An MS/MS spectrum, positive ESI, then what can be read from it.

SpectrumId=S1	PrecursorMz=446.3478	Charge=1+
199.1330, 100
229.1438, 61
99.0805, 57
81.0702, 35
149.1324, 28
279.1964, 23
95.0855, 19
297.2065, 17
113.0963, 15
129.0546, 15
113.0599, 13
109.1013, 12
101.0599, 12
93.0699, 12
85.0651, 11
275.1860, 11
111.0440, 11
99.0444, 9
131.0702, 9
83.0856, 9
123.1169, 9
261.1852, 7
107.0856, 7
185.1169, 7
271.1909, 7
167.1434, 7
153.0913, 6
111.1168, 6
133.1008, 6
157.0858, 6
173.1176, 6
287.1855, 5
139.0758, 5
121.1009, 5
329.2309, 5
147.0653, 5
Ion C24H48NO6+, likely [M+NH4]+ of C24H44O6; structure open. Estimated probability 0.82. Retention 11.1 min.
Fragment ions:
- 81.0702 C6H9+
- 83.0856 C6H11+
- 85.0651 C5H9O+
- 93.0699 C7H9+
- 95.0855 C7H11+
- 99.0444 C5H7O2+
- 99.0805 C6H11O+
- 101.0599 C5H9O2+
- 107.0856 C8H11+
- 109.1013 C8H13+
- 111.0440 C6H7O2+
- 111.1168 C8H15+
- 113.0599 C6H9O2+
- 113.0963 C7H13O+
- 121.1009 C9H13+
- 123.1169 C9H15+
- 129.0546 C6H9O3+
- 131.0702 C6H11O3+
- 133.1008 C10H13+
- 139.0758 C8H11O2+
- 147.0653 C6H11O4+
- 149.1324 C11H17+
- 153.0913 C9H13O2+
- 157.0858 C8H13O3+
- 167.1434 C11H19O+
- 173.1176 C9H17O3+
- 185.1169 C10H17O3+
- 199.1330 C11H19O3+
- 229.1438 C12H21O4+
- 271.1909 C15H27O4+ (C9H21NO2 lost)
- 275.1860 C14H27O5+ (C10H21NO lost)
- 287.1855 C15H27O5+ (C9H21NO lost)

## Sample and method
Source given for the study: environmental samples
MS platform: Q Exactive
Setting: coral reef
Material: reef water dissolved organic matter
Data set: Moorea2021 Diel PearlJam Recharge
Repository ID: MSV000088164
